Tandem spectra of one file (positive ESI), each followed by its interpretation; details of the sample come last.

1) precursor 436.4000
74.097	100
89.060	14
57.071	12 "C4H9+"
73.029	9 "C3H5O2+"
71.086	6 "C5H11+"
Best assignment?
Ion formula probably C24H54NO5+. Estimated probability 0.87. RT = 11.1 min

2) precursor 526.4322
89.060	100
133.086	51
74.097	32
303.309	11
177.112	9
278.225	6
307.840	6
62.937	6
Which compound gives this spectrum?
Ion formula probably C27H60NO8+. Class: Organooxygen compounds. Estimated probability 0.62. RT = 11.1 min

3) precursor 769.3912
151.075	100 "C9H11O2+"
74.097	61 "C4H12N+"
95.086	61 "C7H11+"
123.081	61 "C8H11O+"
107.086	41 "C8H11+"
272.055	37 "C14H10NO5+"
109.065	28 "C7H9O+"
179.107	28 "C11H15O2+"
163.112	26 "C11H15O+"
135.081	22 "C9H11O+"
111.081	20 "C7H11O+"
95.049	18 "C6H7O+"
93.070	17 "C7H9+"
161.096	17 "C11H13O+"
145.101	16 "C11H13+"
191.107	15 "C12H15O2+"
394.129	13 "C22H20NO6+"
109.101	13 "C8H13+"
137.096	13 "C9H13O+"
121.065	12 "C8H9O+"
153.091	11 "C9H13O2+"
147.117	11 "C11H15+"
119.086	11 "C9H11+"
121.102	10 "C9H13+"
133.101	9 "C10H13+"
173.096	8 "C12H13O+"
175.112	8 "C12H15O+"
67.055	8 "C5H7+"
105.070	8 "C8H9+"
135.117	8 "C10H15+"
273.062	8
57.071	7 "C4H9+"
97.065	7 "C6H9O+"
69.071	6 "C5H9+"
125.096	6 "C8H13O+"
257.044	6 "C14H9O5+"
Annotation?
Tentatively CCCNCc1c2c(O)c3c(O)c(C)c4c(c3c1O)C(=O)C(C)(OC=CC(OC)C(C)C(OC(C)=O)C(C)C(O)C(C)C(O)C(C)C=CC=C(C)C(=O)N2)O4 or a related isomer (C41H56N2O12, [M+H]+). Estimated probability 0.52. RT = 11.1 min.
Ranked candidates for C41H56N2O12 [M+H]+: CCN(CC)C(=O)COc1cc2c(O)c3c(O)c(C)c4c(c13)C(=O)C(C)(OC=CC(OC)C(C)C(O)C(C)C(O)C(C)C(O)C(C)C=CC=C(C)C(=O)N2)O4 0.29; CCCNCc1c2c(O)c3c(O)c(C)c4c(c3c1O)C(=O)C(C)(OC=CC(OC)C(C)C(OC(C)=O)C(C)C(O)C(C)C(O)C(C)C=CC=C(C)C(=O)N2)O4 0.07; something else 0.64

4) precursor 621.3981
621.398	100 "precursor"
125.096	19 "C8H13O+"
95.086	16 "C7H11+"
475.336	13
74.097	13
149.096	10 "C10H13O+"
107.086	10 "C8H11+"
67.055	10 "C5H7+"
463.301	9
365.157	8
491.336	8
57.071	7 "C4H9+"
83.086	7 "C6H11+"
303.338	7
153.052	7
447.309	5
477.197	5
83.050	5
109.102	5 "C8H13+"
81.071	5 "C6H9+"
121.102	5 "C9H13+"
71.086	4 "C5H11+"
102.968	4
159.119	4
Annotation?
Ion formula probably C35H57O9+. A better scan would help confirm this. Estimated probability 0.90. RT = 11.2 min

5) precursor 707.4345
707.432	100 "precursor"
675.409	75 "C36H60NaO10+ (loss of CH4O)"
461.288	10 "C25H42NaO6+"
74.097	9
689.419	9
224.892	6
483.310	6
529.985	5
286.899	4
348.653	4
132.848	4
75.044	4 "C3H7O2+"
Best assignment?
Likely formula C37H64O11 ([M+Na]+, ion C37H64NaO11+). Class: Fatty Acyls. A better scan would help confirm this. Estimated probability 0.93. RT = 11.2 min.
Ranked candidates for C37H64O11 [M+Na]+: CCC1(C2OC(C3OC(O)(CO)C(C)CC3C)CC2C)CCC(C2(C)CCC3(CC(O)C(C)C(C(C)C(OC)C(C)C(=O)OC)O3)O2)O1 0.21; CCC(C(=O)O)C(OC)C(C)C1OC2(CCC(C)(C3CCC(CC)(C4OC(C5OC(O)(CO)C(C)CC5C)CC4C)O3)O2)CC(O)C1C 0.05; CCC1(C2OC(C3OC(CO)(OC)C(C)CC3C)CC2C)CCC(C2(C)CCC3(CC(O)C(C)C(C(C)C(OC)C(C)C(=O)O)O3)O2)O1 0.04; CCC1(C2OC(C3OC(O)(CO)C(C)CC3C)CC2C)CCC(C2(C)CCC3(CC(OC)C(C)C(C(C)C(OC)C(C)C(=O)O)O3)O2)O1 0.04; CCC1(C2OC(C3OC(O)(CO)C(C)CC3C)CC2C)CCC(C2(C)CCC3(CC(O)C(C)C(C(C)C(CCCC(=O)O)OC)O3)O2)O1 0.04; something else 0.62

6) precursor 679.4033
679.404	100 "precursor"
661.392	43 "C35H58NaO10+ (loss of H2O)"
447.272	18 "C24H40NaO6+"
465.282	14 "C24H42NaO7+"
567.367	5
487.302	5 "C27H44NaO6+"
585.374	4
643.382	3
303.312	3
469.294	2 "C27H42NaO5+"
429.262	2 "C24H38NaO5+"
197.078	2 "C8H14NaO4+"
Which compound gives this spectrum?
Tentatively Monensin B, COC(C(C)C(=O)O)C(C)C1OC2(CCC(C)(C3CCC(C)(C4OC(C5OC(O)(CO)C(C)CC5C)CC4C)O3)O2)CC(O)C1C or a related isomer (C35H60O11, [M+Na]+). Class: Fatty Acyls. Estimated probability 0.52. RT = 11.2 min.
Ranked candidates for C35H60O11 [M+Na]+: Monensin B, COC(C(C)C(=O)O)C(C)C1OC2(CCC(C)(C3CCC(C)(C4OC(C5OC(O)(CO)C(C)CC5C)CC4C)O3)O2)CC(O)C1C 0.43; something else 0.57

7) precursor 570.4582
89.060	100 "C4H9O2+"
133.086	47 "C6H13O3+"
74.097	39
177.113	13 "C8H17O4+"
224.284	8
57.071	7 "C4H9+"
202.072	6 "C8H12NO5+"
Annotation?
Ion formula probably C29H64NO9+. Class: Organooxygen compounds. Estimated probability 0.83. RT = 11.2 min

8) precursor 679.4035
679.403	100 "precursor"
661.393	47 "C35H58NaO10+ (loss of H2O)"
447.272	18 "C24H40NaO6+"
465.285	14 "C26H41O7+"
487.302	7
567.369	6
303.310	5
585.376	5 "C33H54NaO7+ (loss of C2H6O4)"
303.350	4
429.259	3
74.097	3
263.095	2
197.077	2
651.036	2
59.960	2
What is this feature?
Tentatively Monensin B, COC(C(C)C(=O)O)C(C)C1OC2(CCC(C)(C3CCC(C)(C4OC(C5OC(O)(CO)C(C)CC5C)CC4C)O3)O2)CC(O)C1C or a related isomer (C35H60O11, [M+Na]+). Class: Fatty Acyls. Estimated probability 0.52. RT = 11.3 min.
Ranked candidates for C35H60O11 [M+Na]+: Monensin B, COC(C(C)C(=O)O)C(C)C1OC2(CCC(C)(C3CCC(C)(C4OC(C5OC(O)(CO)C(C)CC5C)CC4C)O3)O2)CC(O)C1C 0.43; something else 0.57

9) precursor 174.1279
174.128	100 "precursor"
132.081	24 "C9H10N+ (loss of C3H6)"
118.066	7 "C8H8N+ (loss of C4H8)"
159.105	6 "C11H13N+•"
111.056	6
144.081	4 "C10H10N+ (loss of C2H6)"
145.089	4 "C10H11N+•"
133.063	4
146.097	3 "C10H12N+ (loss of C2H4)"
169.033	2
158.097	2 "C11H12N+ (loss of CH4)"
91.085	1
126.995	1
What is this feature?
Likely 2,2,4-Trimethyl-1,2-dihydroquinoline, CC1=CC(C)(C)Nc2ccccc21 (C12H15N, [M+H]+). Estimated probability 0.84. RT = 11.3 min.
Ranked candidates for C12H15N [M+H]+: 2,2,4-Trimethyl-1,2-dihydroquinoline, CC1=CC(C)(C)Nc2ccccc21 0.84; something else 0.16

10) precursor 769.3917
151.075	100 "C9H11O2+"
95.086	58 "C7H11+"
123.081	56 "C8H11O+"
74.097	52 "C4H12N+"
107.086	33 "C8H11+"
272.056	31 "C14H10NO5+"
111.081	30 "C7H11O+"
163.112	28 "C11H15O+"
179.107	22 "C11H15O2+"
109.065	21 "C7H9O+"
167.107	21 "C10H15O2+"
93.070	20 "C7H9+"
135.080	18 "C9H11O+"
185.118	18 "C10H17O3+"
161.096	17 "C11H13O+"
218.112	15
95.050	15 "C6H7O+"
121.101	14 "C9H13+"
145.101	13 "C11H13+"
191.106	12 "C12H15O2+"
394.128	12 "C22H20NO6+"
173.096	11 "C12H13O+"
81.070	10 "C6H9+"
121.065	10 "C8H9O+"
137.096	10 "C9H13O+"
109.102	9 "C8H13+"
153.091	9 "C9H13O2+"
119.085	9 "C9H11+"
67.055	9 "C5H7+"
147.117	8 "C11H15+"
105.070	8 "C8H9+"
586.246	7
97.065	7 "C6H9O+"
181.122	7 "C11H17O2+"
149.096	7 "C10H13O+"
125.096	7 "C8H13O+"
Which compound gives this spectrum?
Tentatively CCCNCc1c2c(O)c3c(O)c(C)c4c(c3c1O)C(=O)C(C)(OC=CC(OC)C(C)C(OC(C)=O)C(C)C(O)C(C)C(O)C(C)C=CC=C(C)C(=O)N2)O4 or a related isomer (C41H56N2O12, [M+H]+). Estimated probability 0.52. RT = 11.3 min.
Ranked candidates for C41H56N2O12 [M+H]+: CCN(CC)C(=O)COc1cc2c(O)c3c(O)c(C)c4c(c13)C(=O)C(C)(OC=CC(OC)C(C)C(O)C(C)C(O)C(C)C(O)C(C)C=CC=C(C)C(=O)N2)O4 0.29; CCCNCc1c2c(O)c3c(O)c(C)c4c(c3c1O)C(=O)C(C)(OC=CC(OC)C(C)C(OC(C)=O)C(C)C(O)C(C)C(O)C(C)C=CC=C(C)C(=O)N2)O4 0.07; something else 0.64

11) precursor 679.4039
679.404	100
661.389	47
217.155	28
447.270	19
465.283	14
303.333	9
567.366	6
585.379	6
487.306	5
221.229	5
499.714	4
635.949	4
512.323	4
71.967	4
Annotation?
Ion formula C35H60NaO11+; adduct and structure open. A better scan would help confirm this. RT = 11.4 min

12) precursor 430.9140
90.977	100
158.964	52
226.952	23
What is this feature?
Reads as salt cluster ion (C6H6O12Na7+). Estimated probability 0.84. RT = 11.4 min

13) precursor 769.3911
151.076	100 "C9H11O2+"
95.086	60 "C7H11+"
123.081	57 "C8H11O+"
74.097	47 "C4H12N+"
107.086	37 "C8H11+"
179.107	36 "C11H15O2+"
272.055	35 "C14H10NO5+"
109.065	25 "C7H9O+"
163.112	22 "C11H15O+"
111.081	20 "C7H11O+"
191.106	19 "C12H15O2+"
218.807	17
135.080	16 "C9H11O+"
121.065	16 "C8H9O+"
109.101	15 "C8H13+"
93.070	15 "C7H9+"
119.086	14 "C9H11+"
161.096	14 "C11H13O+"
137.096	13 "C9H13O+"
394.126	13 "C19H22O9+•"
121.101	12 "C9H13+"
153.091	11 "C9H13O2+"
95.049	10 "C6H7O+"
145.101	10 "C11H13+"
97.065	10 "C6H9O+"
147.117	9 "C11H15+"
133.101	9 "C10H13+"
273.060	8
480.161	8
81.070	8 "C6H9+"
125.096	7 "C8H13O+"
69.070	7 "C5H9+"
67.055	7 "C5H7+"
57.070	7 "C4H9+"
105.070	6 "C8H9+"
173.096	6 "C12H13O+"
Best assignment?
Tentatively CCCNCc1c2c(O)c3c(O)c(C)c4c(c3c1O)C(=O)C(C)(OC=CC(OC)C(C)C(OC(C)=O)C(C)C(O)C(C)C(O)C(C)C=CC=C(C)C(=O)N2)O4 or a related isomer (C41H56N2O12, [M+H]+). Estimated probability 0.52. RT = 11.4 min.
Ranked candidates for C41H56N2O12 [M+H]+: CCN(CC)C(=O)COc1cc2c(O)c3c(O)c(C)c4c(c13)C(=O)C(C)(OC=CC(OC)C(C)C(O)C(C)C(O)C(C)C(O)C(C)C=CC=C(C)C(=O)N2)O4 0.29; CCCNCc1c2c(O)c3c(O)c(C)c4c(c3c1O)C(=O)C(C)(OC=CC(OC)C(C)C(OC(C)=O)C(C)C(O)C(C)C(O)C(C)C=CC=C(C)C(=O)N2)O4 0.07; something else 0.64

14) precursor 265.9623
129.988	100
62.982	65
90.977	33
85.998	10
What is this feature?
Likely inorganic or metal-containing ion. Estimated probability 0.80. RT = 11.5 min

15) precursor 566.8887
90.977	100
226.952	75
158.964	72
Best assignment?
Likely inorganic or metal-containing ion. Estimated probability 0.80. RT = 11.5 min

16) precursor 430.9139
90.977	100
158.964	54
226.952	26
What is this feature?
Reads as salt cluster ion (C6H6O12Na7+). Estimated probability 0.84. RT = 11.5 min

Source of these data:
MS platform: Q Exactive HF
Preparation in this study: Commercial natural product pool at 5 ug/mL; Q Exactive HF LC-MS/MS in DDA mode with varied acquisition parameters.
Dose: 5 ug/mL
Method: DDA, monoisotopic selection on
Material: commercial natural products pool
Dataset: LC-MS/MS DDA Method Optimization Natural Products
